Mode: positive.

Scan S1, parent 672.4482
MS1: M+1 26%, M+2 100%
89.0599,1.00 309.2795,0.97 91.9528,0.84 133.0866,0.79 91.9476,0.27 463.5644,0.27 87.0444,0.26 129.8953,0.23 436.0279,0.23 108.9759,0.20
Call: Low-mass fragments fit 89.0599 C4H9O2+, 87.0444 C4H7O2+. Possible markers: 89.0599 (polyethylene glycol unit). RT = 3.7 min CE 27.5.

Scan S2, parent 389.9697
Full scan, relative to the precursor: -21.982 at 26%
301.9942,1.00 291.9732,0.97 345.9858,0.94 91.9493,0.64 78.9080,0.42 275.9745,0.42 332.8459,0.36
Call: Reads as inorganic or metal-containing ion. RT = 3.7 min CE 27.5.

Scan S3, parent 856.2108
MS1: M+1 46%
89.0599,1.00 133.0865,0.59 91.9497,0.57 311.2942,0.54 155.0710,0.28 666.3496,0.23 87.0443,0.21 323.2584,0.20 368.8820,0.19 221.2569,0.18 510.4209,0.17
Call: Low-mass fragments fit 89.0599 C4H9O2+, 87.0443 C4H7O2+. Possible markers: 89.0599 (polyethylene glycol unit). RT = 3.8 min CE 27.5.

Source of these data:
Mass spectrometer: Thermo Q Exactive Orbitrap
Study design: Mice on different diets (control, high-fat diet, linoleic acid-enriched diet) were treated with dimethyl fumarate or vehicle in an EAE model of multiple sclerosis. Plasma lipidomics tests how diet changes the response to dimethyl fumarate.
Run type: pooled QC
Sample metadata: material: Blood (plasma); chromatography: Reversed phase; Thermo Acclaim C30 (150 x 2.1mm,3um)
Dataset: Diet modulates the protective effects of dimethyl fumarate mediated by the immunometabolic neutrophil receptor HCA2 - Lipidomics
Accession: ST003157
